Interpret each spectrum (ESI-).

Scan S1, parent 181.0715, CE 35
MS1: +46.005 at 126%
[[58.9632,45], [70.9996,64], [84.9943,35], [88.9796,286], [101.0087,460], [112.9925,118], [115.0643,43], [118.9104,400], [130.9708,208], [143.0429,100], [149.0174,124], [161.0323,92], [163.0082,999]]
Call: Composition C6H13O6-; not identified further. This scan alone may not settle the call. Much of the strong signal is not assigned to this ion. It comes off at 17.9 min.

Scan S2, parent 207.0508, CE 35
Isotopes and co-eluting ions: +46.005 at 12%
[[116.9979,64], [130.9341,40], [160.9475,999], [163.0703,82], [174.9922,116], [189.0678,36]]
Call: Tentative composition C7H11O7-. Another ion of the same compound would help confirm this. Much of the strong signal is not assigned to this ion. It comes off at 17.9 min.

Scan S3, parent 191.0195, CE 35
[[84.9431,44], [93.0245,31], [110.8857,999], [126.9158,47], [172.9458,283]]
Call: Tentative composition C6H7O7-. This scan alone may not settle the call. Much of the strong signal is not assigned to this ion. The spectrum may be mixed. It comes off at 17.9 min.

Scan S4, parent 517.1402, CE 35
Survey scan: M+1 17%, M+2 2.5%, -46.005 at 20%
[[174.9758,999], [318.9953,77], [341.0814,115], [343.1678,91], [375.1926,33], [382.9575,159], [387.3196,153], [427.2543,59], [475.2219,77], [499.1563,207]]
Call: Formula candidates: C23H25N4O8S- (48% of fragment height). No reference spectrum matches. It comes off at 18.1 min.

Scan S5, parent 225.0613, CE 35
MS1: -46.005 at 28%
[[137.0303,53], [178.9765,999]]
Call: Tentative composition C7H13O8-. This scan alone may not settle the call. Much of the strong signal is not assigned to this ion. It comes off at 18.1 min.

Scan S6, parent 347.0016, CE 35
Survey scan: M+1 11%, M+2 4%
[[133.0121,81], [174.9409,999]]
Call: Reads as inorganic or metal-containing ion. (p = 0.65). It comes off at 18.2 min.

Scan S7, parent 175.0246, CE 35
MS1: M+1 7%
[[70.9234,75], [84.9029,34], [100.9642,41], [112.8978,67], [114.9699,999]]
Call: Composition C6H7O6-; not identified further. This scan alone may not settle the call. Much of the strong signal is not assigned to this ion. It comes off at 18.3 min.

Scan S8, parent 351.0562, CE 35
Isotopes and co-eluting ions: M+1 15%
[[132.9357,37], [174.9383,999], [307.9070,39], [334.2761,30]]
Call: Reads as inorganic or metal-containing ion. (p = 0.65). It comes off at 18.3 min.

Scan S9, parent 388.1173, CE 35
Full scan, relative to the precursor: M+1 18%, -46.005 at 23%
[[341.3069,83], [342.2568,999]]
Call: Tentative composition C13H23O13-. What was isolated is the M+1 isotope of that ion. It comes off at 18.4 min.

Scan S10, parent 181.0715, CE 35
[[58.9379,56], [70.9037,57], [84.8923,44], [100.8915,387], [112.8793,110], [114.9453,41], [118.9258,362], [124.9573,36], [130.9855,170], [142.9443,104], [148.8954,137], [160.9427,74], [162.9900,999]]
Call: Tentative composition C6H13O6-. Much of the strong signal is not assigned to this ion. The spectrum may be mixed. It comes off at 18.4 min.

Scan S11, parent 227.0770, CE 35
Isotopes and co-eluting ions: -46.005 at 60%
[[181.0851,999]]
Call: Composition C7H15O8-; not identified further. Another ion of the same compound would help confirm this. Much of the strong signal is not assigned to this ion. It comes off at 18.4 min.

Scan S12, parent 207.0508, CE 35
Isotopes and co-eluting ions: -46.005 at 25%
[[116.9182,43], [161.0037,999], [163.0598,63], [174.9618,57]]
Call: Composition C7H11O7-; not identified further. This scan alone may not settle the call. Much of the strong signal is not assigned to this ion. It comes off at 18.6 min.

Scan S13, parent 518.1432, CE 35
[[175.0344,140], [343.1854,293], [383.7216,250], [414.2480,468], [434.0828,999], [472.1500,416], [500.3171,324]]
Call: Tentative composition C18H29O17-. What was isolated is the M+1 isotope of that ion. The spectrum may be mixed. It comes off at 18.7 min.

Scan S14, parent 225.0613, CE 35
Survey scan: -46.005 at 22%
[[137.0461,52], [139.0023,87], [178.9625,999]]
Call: Tentative composition C7H13O8-. Much of the strong signal is not assigned to this ion. It comes off at 18.7 min.

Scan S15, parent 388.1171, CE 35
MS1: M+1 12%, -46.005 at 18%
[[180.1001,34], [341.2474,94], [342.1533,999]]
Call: Tentative composition C13H23O13-. What was isolated is the M+1 isotope of that ion. It comes off at 18.9 min.

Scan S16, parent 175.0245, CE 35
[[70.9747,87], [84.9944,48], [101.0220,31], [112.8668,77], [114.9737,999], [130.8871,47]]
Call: Tentative composition C6H7O6-. This scan alone may not settle the call. Much of the strong signal is not assigned to this ion. It comes off at 18.9 min.

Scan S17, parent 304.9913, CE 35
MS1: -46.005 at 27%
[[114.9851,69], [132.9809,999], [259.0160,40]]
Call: Reads as inorganic or metal-containing ion. (p = 0.65). It comes off at 18.9 min.

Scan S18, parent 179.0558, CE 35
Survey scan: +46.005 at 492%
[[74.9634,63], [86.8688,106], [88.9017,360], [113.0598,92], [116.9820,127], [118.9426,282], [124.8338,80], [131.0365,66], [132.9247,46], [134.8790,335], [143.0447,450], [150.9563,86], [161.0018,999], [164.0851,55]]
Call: Tentative composition C6H11O6-. This scan alone may not settle the call. Much of the strong signal is not assigned to this ion. It comes off at 19.0 min.

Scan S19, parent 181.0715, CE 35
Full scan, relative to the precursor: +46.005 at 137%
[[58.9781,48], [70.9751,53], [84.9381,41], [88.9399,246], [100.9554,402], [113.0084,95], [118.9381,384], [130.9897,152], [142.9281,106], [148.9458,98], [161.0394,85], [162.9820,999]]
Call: Tentative composition C6H13O6-. Much of the strong signal is not assigned to this ion. It comes off at 19.1 min.

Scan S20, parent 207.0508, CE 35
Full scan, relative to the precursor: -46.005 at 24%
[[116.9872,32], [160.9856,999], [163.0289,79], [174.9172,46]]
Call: Tentative composition C7H11O7-. Much of the strong signal is not assigned to this ion. It comes off at 19.2 min.

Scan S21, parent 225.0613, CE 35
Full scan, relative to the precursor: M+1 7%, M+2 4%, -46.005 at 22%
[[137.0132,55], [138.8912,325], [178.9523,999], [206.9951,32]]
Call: Tentative composition C7H13O8-. This scan alone may not settle the call. Much of the strong signal is not assigned to this ion. It comes off at 19.3 min.

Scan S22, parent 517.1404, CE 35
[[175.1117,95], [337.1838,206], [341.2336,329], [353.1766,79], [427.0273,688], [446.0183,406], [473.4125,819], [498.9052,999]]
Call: Tentative composition C18H29O17-. This scan alone may not settle the call. Much of the strong signal is not assigned to this ion. The spectrum may be mixed. It comes off at 19.4 min.

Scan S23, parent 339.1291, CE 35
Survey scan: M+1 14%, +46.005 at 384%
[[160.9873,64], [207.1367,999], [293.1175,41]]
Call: Tentative composition C13H23O10-. Another ion of the same compound would help confirm this. Much of the strong signal is not assigned to this ion. It comes off at 19.4 min.

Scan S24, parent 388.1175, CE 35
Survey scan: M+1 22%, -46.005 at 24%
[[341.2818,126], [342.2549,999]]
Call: Tentative composition C13H23O13-. What was isolated is the M+1 isotope of that ion. It comes off at 19.5 min.

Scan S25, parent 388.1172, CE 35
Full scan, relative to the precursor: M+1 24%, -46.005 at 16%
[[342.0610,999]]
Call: Tentative composition C13H23O13-. What was isolated is the M+1 isotope of that ion. It comes off at 19.5 min.

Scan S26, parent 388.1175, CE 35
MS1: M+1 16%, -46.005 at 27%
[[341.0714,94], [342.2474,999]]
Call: Tentative composition C13H23O13-. What was isolated is the M+1 isotope of that ion. It comes off at 19.6 min.

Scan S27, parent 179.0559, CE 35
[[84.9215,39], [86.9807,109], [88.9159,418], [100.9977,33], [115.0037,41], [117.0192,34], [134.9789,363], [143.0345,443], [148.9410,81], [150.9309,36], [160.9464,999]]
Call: Tentative composition C6H11O6-. Much of the strong signal is not assigned to this ion. The spectrum may be mixed. It comes off at 19.6 min.

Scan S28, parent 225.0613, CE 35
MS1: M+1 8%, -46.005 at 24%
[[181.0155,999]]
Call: Tentative composition C7H13O8-. This scan alone may not settle the call. Much of the strong signal is not assigned to this ion. It comes off at 19.7 min.

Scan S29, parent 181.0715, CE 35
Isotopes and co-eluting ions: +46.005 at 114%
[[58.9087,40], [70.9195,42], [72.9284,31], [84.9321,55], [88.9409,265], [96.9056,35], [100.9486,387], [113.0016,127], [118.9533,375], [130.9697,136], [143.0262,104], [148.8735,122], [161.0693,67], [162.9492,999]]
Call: Composition C6H13O6-; not identified further. This scan alone may not settle the call. Much of the strong signal is not assigned to this ion. It comes off at 19.7 min.

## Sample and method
Listed for the study as a whole: Petroselinum crispum, blank sample
Acquired on: LTQ-FT (Thermo Fisher Scientific)
Sample metadata: cultivar: Paramount; tissue: shoot; organism: Petroselinum crispum
Project: LC-MS analysis of parsley
